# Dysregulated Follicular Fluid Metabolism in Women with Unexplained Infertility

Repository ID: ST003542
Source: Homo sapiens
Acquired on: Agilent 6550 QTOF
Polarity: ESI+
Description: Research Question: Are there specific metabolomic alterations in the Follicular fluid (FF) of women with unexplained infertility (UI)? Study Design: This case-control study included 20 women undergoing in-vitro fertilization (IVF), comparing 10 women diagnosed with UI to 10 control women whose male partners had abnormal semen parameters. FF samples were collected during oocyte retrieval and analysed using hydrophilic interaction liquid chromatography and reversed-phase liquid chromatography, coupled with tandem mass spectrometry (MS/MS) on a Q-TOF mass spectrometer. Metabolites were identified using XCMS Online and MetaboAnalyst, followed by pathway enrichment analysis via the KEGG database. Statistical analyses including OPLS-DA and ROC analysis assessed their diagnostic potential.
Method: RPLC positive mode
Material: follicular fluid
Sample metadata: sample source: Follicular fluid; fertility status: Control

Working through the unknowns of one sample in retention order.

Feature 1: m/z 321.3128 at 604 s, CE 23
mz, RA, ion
107.084, 668, C8H11+
109.101, 1000, C8H13+
111.081, 124, 
111.115, 650, C8H15+
119.083, 243, 
121.101, 674, C9H13+
123.114, 335, 
135.116, 442, C10H15+
149.133, 141, 
161.093, 135, 
165.108, 131, 
181.154, 124, 
185.131, 127, 
303.298, 167, 
Result: Composition C22H41O+; not identified further. A better scan would help confirm this. Estimated probability 0.95.

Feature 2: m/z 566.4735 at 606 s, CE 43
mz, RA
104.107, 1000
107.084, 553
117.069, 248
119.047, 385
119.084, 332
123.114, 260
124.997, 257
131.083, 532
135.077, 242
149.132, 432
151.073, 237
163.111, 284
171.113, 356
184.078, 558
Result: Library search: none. No confident formula. By mass alone: 163.111 C11H15O+, 149.132 C11H17+, 117.069 C9H9+, 104.107 C5H14NO+. Possible markers: 104.107 (choline).

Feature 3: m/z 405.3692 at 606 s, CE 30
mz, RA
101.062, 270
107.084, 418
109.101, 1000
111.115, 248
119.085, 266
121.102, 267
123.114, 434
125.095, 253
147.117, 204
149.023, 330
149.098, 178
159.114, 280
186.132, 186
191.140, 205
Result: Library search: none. No confident formula. By mass alone: 147.117 C11H15+, 125.095 C8H13O+, 119.085 C9H11+, 109.101 C8H13+, 107.084 C8H11+.

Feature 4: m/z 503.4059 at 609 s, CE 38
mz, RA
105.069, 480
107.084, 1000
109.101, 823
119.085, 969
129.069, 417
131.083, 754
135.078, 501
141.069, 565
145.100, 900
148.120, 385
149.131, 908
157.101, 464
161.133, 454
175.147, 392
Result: Best ion formula, uncertain: C32H55O4+.

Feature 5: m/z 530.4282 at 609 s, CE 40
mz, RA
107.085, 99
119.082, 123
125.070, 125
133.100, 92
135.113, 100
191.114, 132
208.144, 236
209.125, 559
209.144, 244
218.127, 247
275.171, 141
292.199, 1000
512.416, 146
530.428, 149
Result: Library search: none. No confident formula. Losses from the precursor: H2O to 512.416. By mass alone: 133.100 C10H13+, 125.070 C6H9N2O+, 107.085 C8H11+.

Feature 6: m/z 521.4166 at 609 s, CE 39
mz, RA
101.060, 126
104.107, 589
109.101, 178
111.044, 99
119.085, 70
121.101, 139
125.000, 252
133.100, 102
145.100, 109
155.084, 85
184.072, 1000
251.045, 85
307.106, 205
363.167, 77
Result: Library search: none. No confident formula. By mass alone: 145.100 C11H13+, 133.100 C10H13+, 121.101 C9H13+, 119.085 C9H11+, 111.044 C6H7O2+, 109.101 C8H13+, 104.107 C5H14NO+, 101.060 C5H9O2+. Possible markers: 104.107 (choline).

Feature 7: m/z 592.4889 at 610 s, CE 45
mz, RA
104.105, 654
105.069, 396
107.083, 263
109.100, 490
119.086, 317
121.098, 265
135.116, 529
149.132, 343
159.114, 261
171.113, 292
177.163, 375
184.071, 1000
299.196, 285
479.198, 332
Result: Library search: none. No confident formula. By mass alone: 149.132 C11H17+, 135.116 C10H15+, 105.069 C8H9+.

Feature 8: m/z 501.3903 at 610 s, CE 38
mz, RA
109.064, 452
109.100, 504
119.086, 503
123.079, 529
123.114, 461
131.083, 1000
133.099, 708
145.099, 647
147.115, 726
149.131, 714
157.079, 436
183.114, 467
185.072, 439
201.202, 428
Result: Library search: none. No confident formula. By mass alone: 149.131 C11H17+, 147.115 C11H15+, 145.099 C11H13+, 109.100 C8H13+.

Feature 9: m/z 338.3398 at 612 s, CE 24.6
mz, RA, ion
100.075, 1000, C5H10NO+
107.083, 603, 
109.101, 267, C8H13+
111.079, 859, C7H11O+
111.116, 620, C8H15+
114.090, 632, C6H12NO+
121.101, 314, C9H13+
125.096, 180, C8H13O+
128.105, 221, C7H14NO+
135.114, 648, 
142.121, 206, C8H16NO+
165.160, 177, 
167.146, 181, 
338.340, 216, C22H44NO+ (precursor)
Result: C22H44NO+; most likely C22H43NO as [M+H]+. No structure assigned. Estimated probability 0.89.

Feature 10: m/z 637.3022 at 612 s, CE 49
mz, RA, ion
121.101, 94, C9H13+
137.091, 103, 
141.081, 150, 
147.114, 610, 
165.038, 90, 
175.023, 134, 
239.048, 140, 
260.990, 104, C5H11O8P2+
295.111, 97, C22H15O+
337.021, 1000, C11H15O8P2+
393.083, 508, C15H23O8P2+
413.069, 114, 
525.177, 168, C25H35O8P2+
581.264, 87, 
Result: Best ion formula, uncertain: C33H51O8P2+. A better scan would help confirm this. Estimated probability 0.69.
Candidates for C33H50O8P2 [M+H]+, with the chance of each: CC(C)(C)c1ccc(OP2(=O)OCC3(CO2)COP(=O)(Oc2ccc(C(C)(C)C)cc2C(C)(C)C)OC3)c(C(C)(C)C)c1 0.19; CC(C)(C)c1cccc(C(C)(C)C)c1OP1(=O)OCC2(CO1)COP(=O)(Oc1c(C(C)(C)C)cccc1C(C)(C)C)OC2 (in silico) 0.05; none of these 0.76

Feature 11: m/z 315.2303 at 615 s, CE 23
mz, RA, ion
109.065, 1000, C7H9O+
109.102, 58, 
110.067, 32, 
121.103, 36, 
123.080, 118, C8H11O+
137.096, 32, 
245.189, 31, 
255.206, 32, 
279.212, 30, 
297.219, 34, 
315.231, 89, C21H31O2+ (precursor)
Result: [M+H]+ of C21H30O2; a weak lead is progesterone, CC(=O)C1CCC2C3CCC4=CC(=O)CCC4(C)C3CCC12C or something close to it. The call may need more than this one scan. Estimated probability 0.59.
Candidates for C21H30O2 [M+H]+, with the chance of each: progesterone, CC(=O)C1CCC2C3CCC4=CC(=O)CCC4(C)C3CCC12C 0.43; C=C1CCC(O)CC1=CC=C1CCCC2(C)C(C(C)=O)CCC12 0.06; CC(=O)C1CCC2C1CCC1(C)C2CCC2=CC(=O)CCC21C 0.05; CC(C)C12CCC3C(CCC4=CC(=O)CCC43C)C1CCC2=O 0.03; none of these 0.43

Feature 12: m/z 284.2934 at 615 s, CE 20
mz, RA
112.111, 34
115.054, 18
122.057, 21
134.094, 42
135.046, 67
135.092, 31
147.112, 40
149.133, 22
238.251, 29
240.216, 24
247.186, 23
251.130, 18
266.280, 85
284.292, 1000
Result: Composition C18H38NO+; not identified further. A better scan would help confirm this.

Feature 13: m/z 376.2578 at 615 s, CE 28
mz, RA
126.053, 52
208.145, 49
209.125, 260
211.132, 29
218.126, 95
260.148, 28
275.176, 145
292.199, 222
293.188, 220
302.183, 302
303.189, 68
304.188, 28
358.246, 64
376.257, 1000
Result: [M+H]+ of C21H33N3O3; best candidate, uncertain: CC(C)(C)C(=O)Nc1cc(NC(=O)C(C)(C)C)cc(NC(=O)C(C)(C)C)c1.

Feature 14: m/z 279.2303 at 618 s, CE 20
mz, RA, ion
107.084, 452, C8H11+
109.100, 835, C8H13+
119.082, 170, 
121.100, 498, C9H13+
123.117, 309, C9H15+
135.118, 266, 
137.133, 207, 
145.100, 190, C11H13+
147.116, 222, C11H15+
149.023, 1000, 
149.096, 157, 
163.112, 146, 
173.130, 226, 
279.227, 177, C18H31O2+ (precursor)
Result: Composition C18H31O2+; not identified further. A better scan would help confirm this. Estimated probability 0.98.

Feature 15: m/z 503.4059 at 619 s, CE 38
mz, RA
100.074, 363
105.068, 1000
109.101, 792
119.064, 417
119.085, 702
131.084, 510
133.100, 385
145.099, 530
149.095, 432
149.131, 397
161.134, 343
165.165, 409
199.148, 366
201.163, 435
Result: Best ion formula, uncertain: C32H55O4+. A better scan would help confirm this.

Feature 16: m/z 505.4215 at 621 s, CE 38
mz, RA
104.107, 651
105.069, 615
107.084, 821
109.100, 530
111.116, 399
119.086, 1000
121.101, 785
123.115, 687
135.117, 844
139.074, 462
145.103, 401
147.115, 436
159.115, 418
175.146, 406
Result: Best ion formula, uncertain: C32H57O4+. A better scan would help confirm this.

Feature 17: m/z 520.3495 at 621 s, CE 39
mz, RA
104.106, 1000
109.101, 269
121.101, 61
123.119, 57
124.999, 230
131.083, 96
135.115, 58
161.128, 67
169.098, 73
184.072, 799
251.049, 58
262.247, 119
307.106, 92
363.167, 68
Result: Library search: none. No confident formula. By mass alone: 109.101 C8H13+, 104.106 C5H14NO+. Possible markers: 104.106 (choline).

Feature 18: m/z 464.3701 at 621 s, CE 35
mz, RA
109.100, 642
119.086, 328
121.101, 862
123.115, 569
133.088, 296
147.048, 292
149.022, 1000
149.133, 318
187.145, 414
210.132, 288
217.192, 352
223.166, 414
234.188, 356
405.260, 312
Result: Best ion formula, uncertain: C28H50NO4+. A better scan would help confirm this. Some main peaks are unassigned, so the spectrum may be mixed.

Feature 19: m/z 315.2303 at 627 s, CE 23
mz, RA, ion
109.064, 1000, C7H9O+
109.100, 39, 
123.079, 86, 
123.115, 61, 
133.100, 38, 
145.100, 63, C11H13+
159.115, 49, C12H15+
163.110, 48, 
175.151, 38, 
183.116, 41, C14H15+
185.131, 53, C14H17+
273.217, 44, 
297.217, 45, 
315.227, 108, C21H31O2+ (precursor)
Result: [M+H]+ of C21H30O2; best candidate, uncertain: progesterone, CC(=O)C1CCC2C3CCC4=CC(=O)CCC4(C)C3CCC12C. Class: Steroids and steroid derivatives. Estimated probability 0.57.
Candidates for C21H30O2 [M+H]+, with the chance of each: progesterone, CC(=O)C1CCC2C3CCC4=CC(=O)CCC4(C)C3CCC12C 0.57; C=C1CCC(O)CC1=CC=C1CCCC2(C)C(C(C)=O)CCC12 0.08; CC(=O)C1CCC2C1CCC1(C)C2CCC2=CC(=O)CCC21C 0.07; CC(C)C12CCC3C(CCC4=CC(=O)CCC43C)C1CCC2=O 0.04; none of these 0.24

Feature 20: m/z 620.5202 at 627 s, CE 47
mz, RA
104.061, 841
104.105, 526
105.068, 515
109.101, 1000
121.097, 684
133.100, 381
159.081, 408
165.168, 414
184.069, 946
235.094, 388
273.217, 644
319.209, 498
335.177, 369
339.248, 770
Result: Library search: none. No confident formula. By mass alone: 133.100 C10H13+, 109.101 C8H13+.

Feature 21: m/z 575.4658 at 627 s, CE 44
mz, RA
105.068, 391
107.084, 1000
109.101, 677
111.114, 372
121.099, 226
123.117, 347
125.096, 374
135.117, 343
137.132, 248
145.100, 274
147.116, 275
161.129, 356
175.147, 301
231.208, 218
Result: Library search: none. No confident formula. By mass alone: 147.116 C11H15+, 145.100 C11H13+, 137.132 C10H17+, 125.096 C8H13O+, 109.101 C8H13+, 107.084 C8H11+.

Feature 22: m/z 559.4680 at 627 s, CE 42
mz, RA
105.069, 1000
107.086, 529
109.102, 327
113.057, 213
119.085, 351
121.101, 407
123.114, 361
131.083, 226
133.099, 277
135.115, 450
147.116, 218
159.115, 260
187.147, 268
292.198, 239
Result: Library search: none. No confident formula. By mass alone: 159.115 C12H15+, 147.116 C11H15+, 135.115 C10H15+, 119.085 C9H11+, 105.069 C8H9+.

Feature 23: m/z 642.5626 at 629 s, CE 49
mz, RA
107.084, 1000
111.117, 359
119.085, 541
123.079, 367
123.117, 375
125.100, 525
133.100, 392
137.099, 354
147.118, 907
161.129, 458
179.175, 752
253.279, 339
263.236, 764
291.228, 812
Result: Best ion formula, uncertain: C38H76NO6+. Some main peaks are unassigned, so the spectrum may be mixed.

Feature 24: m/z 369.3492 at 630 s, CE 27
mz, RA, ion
102.091, 217, 
105.072, 259, 
107.084, 466, 
109.101, 983, C8H13+
111.115, 239, C8H15+
119.083, 435, 
123.115, 264, 
133.101, 379, C10H13+
135.117, 388, C10H15+
147.115, 682, C11H15+
161.131, 1000, C12H17+
175.148, 347, 
187.143, 225, 
353.208, 292, 
Result: Composition C27H45+; not identified further. A better scan would help confirm this. Estimated probability 0.97.

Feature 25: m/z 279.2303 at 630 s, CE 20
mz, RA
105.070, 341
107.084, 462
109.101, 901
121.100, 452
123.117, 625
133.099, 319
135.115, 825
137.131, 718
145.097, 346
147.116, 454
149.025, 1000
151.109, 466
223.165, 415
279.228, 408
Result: Composition C18H31O2+; not identified further. A better scan would help confirm this.

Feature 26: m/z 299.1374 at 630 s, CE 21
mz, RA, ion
183.089, 51, 
198.114, 51, 
211.123, 151, 
212.129, 116, C14H16N2+•
225.100, 347, C14H13N2O+ loss of C3H6O2
225.138, 59, C15H17N2+ loss of C2H2O3
239.115, 159, C15H15N2O+ loss of C2H4O2
240.125, 125, C15H16N2O+•
255.110, 90, C15H15N2O2+ loss of C2H4O
256.119, 49, 
257.125, 138, 
271.142, 511, C16H19N2O2+ loss of CO
284.111, 156, 
299.138, 1000, C17H19N2O3+ (precursor)
Result: C17H19N2O3+; most likely C17H18N2O3 as [M+H]+. No structure assigned. Estimated probability 0.77.

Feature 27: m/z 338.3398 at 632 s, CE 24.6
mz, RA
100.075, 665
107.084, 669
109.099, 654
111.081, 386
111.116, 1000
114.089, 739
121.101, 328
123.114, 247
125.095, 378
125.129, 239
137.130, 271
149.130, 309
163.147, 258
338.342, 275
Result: Composition C22H44NO+; not identified further. A better scan would help confirm this.

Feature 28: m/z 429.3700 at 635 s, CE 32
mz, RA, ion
109.100, 74, C8H13+
121.100, 48, C9H13+
133.101, 54, C10H13+
137.094, 54, 
145.099, 42, 
149.095, 81, C10H13O+
163.109, 104, 
164.082, 142, C10H12O2+•
165.090, 1000, C10H13O2+
166.094, 60, 
175.112, 45, 
177.091, 74, 
191.107, 63, 
205.120, 117, C13H17O2+
Result: C29H49O2+; most likely C29H48O2 as [M+H]+. No structure assigned. Estimated probability 0.84.
Candidates for C29H48O2 [M+H]+, with the chance of each: C=C(C)CCCC(C)CCCC(C)CCCC1(C)CCc2c(C)c(O)c(C)c(C)c2O1 0.30; none of these 0.70

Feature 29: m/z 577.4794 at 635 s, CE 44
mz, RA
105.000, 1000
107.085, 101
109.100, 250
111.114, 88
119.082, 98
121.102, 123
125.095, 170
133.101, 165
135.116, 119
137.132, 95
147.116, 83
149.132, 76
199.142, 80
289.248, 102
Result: Best ion formula, uncertain: C36H65O5+. Some main peaks are unassigned, so the spectrum may be mixed.
